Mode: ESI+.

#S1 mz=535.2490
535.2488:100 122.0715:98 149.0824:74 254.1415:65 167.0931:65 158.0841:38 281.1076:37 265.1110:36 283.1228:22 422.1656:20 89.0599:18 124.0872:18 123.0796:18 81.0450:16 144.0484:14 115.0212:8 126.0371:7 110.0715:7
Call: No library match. Formula: undetermined. Low-mass fragments fit 89.0599 C4H9O2+, 81.0450 C4H5N2+. RT 380 s.

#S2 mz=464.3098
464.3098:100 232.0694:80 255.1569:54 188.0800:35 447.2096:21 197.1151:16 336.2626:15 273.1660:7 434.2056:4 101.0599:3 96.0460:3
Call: C23H43N3NaO5+; most likely C23H43N3O5 as [M+Na]+. No structure assigned. Another ion of the same compound would help confirm this. Confidence 0.82. RT 383 s.
Peak assignments: 188.0800 C8H11N3NaO+ | 197.1151 C9H18NaO3+ | 255.1569 C12H24NaO4+ | 336.2626 C17H35N3NaO2+ | 464.3098 C23H43N3NaO5+ (precursor)

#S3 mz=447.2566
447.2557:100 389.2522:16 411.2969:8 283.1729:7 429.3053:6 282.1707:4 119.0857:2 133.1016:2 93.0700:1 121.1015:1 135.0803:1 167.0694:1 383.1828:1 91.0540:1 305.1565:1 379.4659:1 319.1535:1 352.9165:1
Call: Composition C20H40NaO9+; not identified further. Another ion of the same compound would help confirm this. RT 401 s.

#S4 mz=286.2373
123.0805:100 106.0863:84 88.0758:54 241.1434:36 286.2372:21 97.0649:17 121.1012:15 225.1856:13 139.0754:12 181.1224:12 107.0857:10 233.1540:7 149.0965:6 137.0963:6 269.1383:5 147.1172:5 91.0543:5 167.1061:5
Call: C16H32NO3+; most likely C16H31NO3 as [M+H]+. No structure assigned. Confidence 0.85. RT 405 s.
Peak assignments: 88.0758 C4H10NO+ | 91.0543 C7H7+ | 97.0649 C6H9O+ | 106.0863 C4H12NO2+ | 107.0857 C8H11+ | 121.1012 C9H13+ | 123.0805 C8H11O+ | 137.0963 C9H13O+ | 139.0754 C8H11O2+ | 147.1172 C11H15+ | 149.0965 C10H13O+ | 225.1856 C14H25O2+ | 286.2372 C16H32NO3+ (precursor)

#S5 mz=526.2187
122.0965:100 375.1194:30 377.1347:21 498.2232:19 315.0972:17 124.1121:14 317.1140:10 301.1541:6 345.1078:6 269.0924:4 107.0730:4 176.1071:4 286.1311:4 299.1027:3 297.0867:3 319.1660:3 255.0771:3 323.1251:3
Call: Tentative composition C27H32N3O8+. Confidence 0.61. RT 408 s.
Peak assignments: 122.0965 C8H12N+ | 124.1121 C8H14N+ | 269.0924 C15H13N2O3+ | 301.1541 C17H21N2O3+ | 315.0972 C16H15N2O5+ | 317.1140 C16H17N2O5+ | 345.1078 C17H17N2O6+ | 375.1194 C18H19N2O7+ | 377.1347 C18H21N2O7+ | 498.2232 C26H32N3O7+

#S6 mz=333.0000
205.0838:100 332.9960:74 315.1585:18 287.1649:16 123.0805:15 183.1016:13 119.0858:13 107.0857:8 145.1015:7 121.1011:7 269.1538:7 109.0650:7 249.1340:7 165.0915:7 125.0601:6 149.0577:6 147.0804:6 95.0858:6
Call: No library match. Formula: undetermined. Low-mass fragments fit 125.0601 C7H9O2+, 121.1011 C9H13+, 119.0858 C9H11+, 109.0650 C7H9O+, 107.0857 C8H11+, 95.0858 C7H11+. RT 413 s.

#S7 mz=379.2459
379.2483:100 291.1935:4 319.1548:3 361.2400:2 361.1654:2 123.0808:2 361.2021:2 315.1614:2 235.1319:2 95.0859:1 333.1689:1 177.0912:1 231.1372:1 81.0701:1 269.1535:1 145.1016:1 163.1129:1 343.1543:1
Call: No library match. Formula: undetermined. Low-mass fragments fit 145.1016 C11H13+, 123.0808 C8H11O+, 95.0859 C7H11+, 81.0701 C6H9+. RT 415 s.

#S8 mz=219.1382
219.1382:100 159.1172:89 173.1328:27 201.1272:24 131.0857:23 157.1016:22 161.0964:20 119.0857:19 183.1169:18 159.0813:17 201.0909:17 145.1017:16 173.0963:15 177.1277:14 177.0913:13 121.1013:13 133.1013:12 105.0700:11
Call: Composition C14H19O2+; not identified further. A better scan would help confirm this. Confidence 0.98. RT 420 s.
Peak assignments: 105.0700 C8H9+ | 119.0857 C9H11+ | 121.1013 C9H13+ | 131.0857 C10H11+ | 133.1013 C10H13+ | 145.1017 C11H13+ | 157.1016 C12H13+ | 159.0813 C11H11O+ | 159.1172 C12H15+ | 161.0964 C11H13O+ | 173.0963 C12H13O+ | 173.1328 C13H17+ | 177.0913 C11H13O2+ | 177.1277 C12H17O+ | 183.1169 C14H15+ | 201.1272 C14H17O+ | 219.1382 C14H19O2+ (precursor)

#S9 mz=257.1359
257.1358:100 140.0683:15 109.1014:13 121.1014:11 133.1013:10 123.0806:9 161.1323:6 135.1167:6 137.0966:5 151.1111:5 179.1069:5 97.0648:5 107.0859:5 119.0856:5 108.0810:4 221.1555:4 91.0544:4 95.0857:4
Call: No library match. Formula: undetermined. Low-mass fragments fit 133.1013 C10H13+, 121.1014 C9H13+, 119.0856 C9H11+, 108.0810 C7H10N+, 107.0859 C8H11+, 95.0857 C7H11+, 91.0544 C7H7+. RT 425 s.

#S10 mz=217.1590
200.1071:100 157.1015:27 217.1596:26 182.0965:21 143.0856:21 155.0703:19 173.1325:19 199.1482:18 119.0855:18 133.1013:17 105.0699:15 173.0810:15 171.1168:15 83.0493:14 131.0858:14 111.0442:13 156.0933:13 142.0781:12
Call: Composition C15H21O+; not identified further. Confidence 1.00. RT 426 s.
Peak assignments: 83.0493 C5H7O+ | 105.0699 C8H9+ | 119.0855 C9H11+ | 131.0858 C10H11+ | 133.1013 C10H13+ | 142.0781 C11H10+• | 143.0856 C11H11+ | 156.0933 C12H12+• | 157.1015 C12H13+ | 171.1168 C13H15+ | 173.1325 C13H17+ | 199.1482 C15H19+ | 217.1596 C15H21O+ (precursor)

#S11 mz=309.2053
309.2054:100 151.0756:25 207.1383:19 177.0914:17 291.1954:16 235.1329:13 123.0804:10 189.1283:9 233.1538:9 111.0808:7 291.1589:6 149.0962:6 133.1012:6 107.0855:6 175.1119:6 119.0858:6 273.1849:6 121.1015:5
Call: Composition C18H29O4+; not identified further. A better scan would help confirm this. Confidence 0.93. RT 450 s.
Peak assignments: 107.0855 C8H11+ | 111.0808 C7H11O+ | 119.0858 C9H11+ | 121.1015 C9H13+ | 123.0804 C8H11O+ | 133.1012 C10H13+ | 149.0962 C10H13O+ | 151.0756 C9H11O2+ | 175.1119 C12H15O+ | 177.0914 C11H13O2+ | 189.1283 C13H17O+ | 207.1383 C13H19O2+ | 233.1538 C15H21O2+ | 235.1329 C14H19O3+ | 273.1849 C18H25O2+ | 291.1954 C18H27O3+ | 309.2054 C18H29O4+ (precursor)

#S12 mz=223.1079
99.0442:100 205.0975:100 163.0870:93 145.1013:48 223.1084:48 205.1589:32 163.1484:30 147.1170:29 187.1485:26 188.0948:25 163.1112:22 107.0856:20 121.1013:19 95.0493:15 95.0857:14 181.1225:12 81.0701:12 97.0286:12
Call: C11H15N2O3+; most likely C11H14N2O3 as [M+H]+. No structure assigned. A better scan would help confirm this. Confidence 0.74. RT 462 s.
Peak assignments: 81.0701 C6H9+ | 95.0493 C6H7O+ | 95.0857 C7H11+ | 97.0286 C5H5O2+ | 99.0442 C5H7O2+ | 107.0856 C8H11+ | 121.1013 C9H13+ | 163.0870 C9H11N2O+ | 188.0948 C11H12N2O+• | 205.0975 C11H13N2O2+ | 223.1084 C11H15N2O3+ (precursor)

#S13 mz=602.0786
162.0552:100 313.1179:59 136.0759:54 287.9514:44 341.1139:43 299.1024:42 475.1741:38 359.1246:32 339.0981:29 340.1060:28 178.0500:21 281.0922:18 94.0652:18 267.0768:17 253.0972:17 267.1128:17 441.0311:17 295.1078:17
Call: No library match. Formula: undetermined. Low-mass fragments fit 136.0759 C8H10NO+, 94.0652 C6H8N+. RT 475 s.

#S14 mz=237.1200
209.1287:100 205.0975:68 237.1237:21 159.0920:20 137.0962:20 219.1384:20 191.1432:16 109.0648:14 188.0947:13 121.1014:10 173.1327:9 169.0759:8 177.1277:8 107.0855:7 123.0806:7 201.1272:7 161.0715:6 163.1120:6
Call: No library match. Formula: undetermined. Low-mass fragments fit 173.1327 C13H17+, 163.1120 C11H15O+, 137.0962 C9H13O+, 123.0806 C8H11O+, 107.0855 C8H11+. RT 478 s.

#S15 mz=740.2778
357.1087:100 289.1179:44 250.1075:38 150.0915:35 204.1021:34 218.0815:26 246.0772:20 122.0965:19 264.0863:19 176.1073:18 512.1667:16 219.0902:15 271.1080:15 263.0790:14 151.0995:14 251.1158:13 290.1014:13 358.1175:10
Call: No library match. Formula: undetermined. Low-mass fragments fit 150.0915 C9H12NO+, 122.0965 C8H12N+. RT 482 s.

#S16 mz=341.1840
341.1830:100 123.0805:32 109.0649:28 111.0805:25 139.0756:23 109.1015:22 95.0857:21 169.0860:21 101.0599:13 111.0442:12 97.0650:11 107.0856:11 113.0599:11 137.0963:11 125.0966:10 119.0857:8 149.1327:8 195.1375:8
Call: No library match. Formula: undetermined. Low-mass fragments fit 149.1327 C11H17+, 137.0963 C9H13O+, 125.0966 C8H13O+, 119.0857 C9H11+, 113.0599 C6H9O2+, 111.0442 C6H7O2+, 109.1015 C8H13+, 109.0649 C7H9O+, 107.0856 C8H11+, 101.0599 C5H9O2+, 97.0650 C6H9O+, 95.0857 C7H11+. RT 484 s.

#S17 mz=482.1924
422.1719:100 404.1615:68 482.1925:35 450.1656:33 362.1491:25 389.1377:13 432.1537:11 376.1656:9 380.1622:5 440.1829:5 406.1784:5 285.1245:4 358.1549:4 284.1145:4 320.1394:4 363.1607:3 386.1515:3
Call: C25H28N3O7+; most likely C25H27N3O7 as [M+H]+. No structure assigned. Class: Tetrapyrroles and derivatives. Confidence 0.87. RT 490 s.
Peak assignments: 285.1245 C16H17N2O3+ | 358.1549 C22H20N3O2+ | 362.1491 C21H20N3O3+ | 376.1656 C22H22N3O3+ | 389.1377 C24H21O5+ | 404.1615 C23H22N3O4+ | 422.1719 C23H24N3O5+ | 432.1537 C24H22N3O5+ | 440.1829 C23H26N3O6+ | 450.1656 C24H24N3O6+ | 482.1925 C25H28N3O7+ (precursor)

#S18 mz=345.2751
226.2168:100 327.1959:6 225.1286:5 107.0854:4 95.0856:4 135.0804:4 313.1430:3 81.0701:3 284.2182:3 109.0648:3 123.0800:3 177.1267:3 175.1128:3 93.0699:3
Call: C18H37N2O4+; most likely C18H36N2O4 as [M+H]+. No structure assigned. Class: Carboxylic acids and derivatives. Confidence 0.84. RT 502 s.
Possible structures for C18H36N2O4 [M+H]+ (probability): 41% CCCCCCCCCCCC(=O)NCCN(CCO)CC(=O)O | 59% other
Peak assignments: 95.0856 C7H11+ | 107.0854 C8H11+ | 226.2168 C14H28NO+

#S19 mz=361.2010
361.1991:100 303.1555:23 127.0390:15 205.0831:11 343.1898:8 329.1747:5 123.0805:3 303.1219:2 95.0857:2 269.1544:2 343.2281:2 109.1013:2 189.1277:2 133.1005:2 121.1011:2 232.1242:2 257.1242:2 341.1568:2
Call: Tentative composition C21H29O5+. RT 511 s.

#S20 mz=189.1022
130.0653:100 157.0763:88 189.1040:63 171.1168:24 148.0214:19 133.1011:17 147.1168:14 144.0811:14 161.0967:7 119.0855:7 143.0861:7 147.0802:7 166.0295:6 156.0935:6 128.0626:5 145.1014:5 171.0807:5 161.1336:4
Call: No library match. Candidate ion formulas, none certain: C11H13N2O+ (score 0.75, explains 66%). Top candidate: [M+H]+ of C11H12N2O. Assuming C11H13N2O+: fragment formulas: 157.0763 C10H9N2+, 147.0802 C10H11O+, 144.0811 C10H10N+, 133.1011 C10H13+, 130.0653 C9H8N+, 119.0855 C9H11+. Mass differences fit CH4O to 157.0763, CH3NO to 144.0811. RT 513 s.

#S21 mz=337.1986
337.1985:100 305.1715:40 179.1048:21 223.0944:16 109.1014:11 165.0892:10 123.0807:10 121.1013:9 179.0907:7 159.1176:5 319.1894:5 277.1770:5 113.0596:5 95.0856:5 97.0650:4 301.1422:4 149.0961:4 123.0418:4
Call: C17H30NaO5+; most likely C17H30O5 as [M+Na]+. No structure assigned. Confidence 0.83. RT 515 s.
Peak assignments: 95.0856 C7H11+ | 97.0650 C6H9O+ | 109.1014 C8H13+ | 113.0596 C6H9O2+ | 121.1013 C9H13+ | 123.0418 C5H8NaO2+ | 123.0807 C8H11O+ | 149.0961 C10H13O+ | 159.1176 C12H15+ | 165.0892 C8H14NaO2+ | 179.0907 C7H15O5+ | 179.1048 C9H16NaO2+ | 223.0944 C10H16NaO4+ | 277.1770 C15H26NaO3+ | 305.1715 C16H26NaO4+ | 319.1894 C17H28NaO4+ | 337.1985 C17H30NaO5+ (precursor)

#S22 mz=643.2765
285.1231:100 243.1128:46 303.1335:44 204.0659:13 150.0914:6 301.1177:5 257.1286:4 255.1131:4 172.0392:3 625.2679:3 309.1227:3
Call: C35H39N4O8+; most likely C35H38N4O8 as [M+H]+. No structure assigned. Class: Tetrapyrroles and derivatives. Confidence 0.84. RT 520 s.
Peak assignments: 150.0914 C9H12NO+ | 204.0659 C11H10NO3+ | 243.1128 C14H15N2O2+ | 255.1131 C15H15N2O2+ | 257.1286 C15H17N2O2+ | 285.1231 C16H17N2O3+ | 301.1177 C16H17N2O4+ | 303.1335 C16H19N2O4+

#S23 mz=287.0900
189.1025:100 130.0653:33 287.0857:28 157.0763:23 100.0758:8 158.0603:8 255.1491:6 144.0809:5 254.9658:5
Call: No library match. Formula: undetermined. Low-mass fragments fit 157.0763 C10H9N2+, 144.0809 C10H10N+, 130.0653 C9H8N+, 100.0758 C5H10NO+. RT 528 s.

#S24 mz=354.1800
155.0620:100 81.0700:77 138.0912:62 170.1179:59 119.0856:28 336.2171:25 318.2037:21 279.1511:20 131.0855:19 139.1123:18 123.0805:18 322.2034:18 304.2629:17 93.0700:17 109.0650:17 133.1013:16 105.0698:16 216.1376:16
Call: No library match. Formula: undetermined. Mass differences fit HCl to 318.2037. Low-mass fragments fit 170.1179 C9H16NO2+, 139.1123 C9H15O+, 133.1013 C10H13+, 131.0855 C10H11+, 119.0856 C9H11+, 109.0650 C7H9O+, 105.0698 C8H9+, 93.0700 C7H9+, 81.0700 C6H9+. RT 531 s.

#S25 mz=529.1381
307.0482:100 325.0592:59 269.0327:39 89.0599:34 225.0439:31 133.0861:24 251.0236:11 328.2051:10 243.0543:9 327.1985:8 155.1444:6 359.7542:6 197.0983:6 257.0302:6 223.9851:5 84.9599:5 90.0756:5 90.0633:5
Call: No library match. Formula: undetermined. Low-mass fragments fit 133.0861 C6H13O3+, 89.0599 C4H9O2+. RT 538 s.

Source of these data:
Source: Pseudo-nitzschia galaxiae
Mass spectrometer: Q-Exactive
Study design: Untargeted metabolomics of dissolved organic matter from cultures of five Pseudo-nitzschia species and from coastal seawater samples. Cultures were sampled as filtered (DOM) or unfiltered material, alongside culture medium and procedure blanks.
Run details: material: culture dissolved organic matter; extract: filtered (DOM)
Dataset: Pseudonitzschia Metabolomes
Tags: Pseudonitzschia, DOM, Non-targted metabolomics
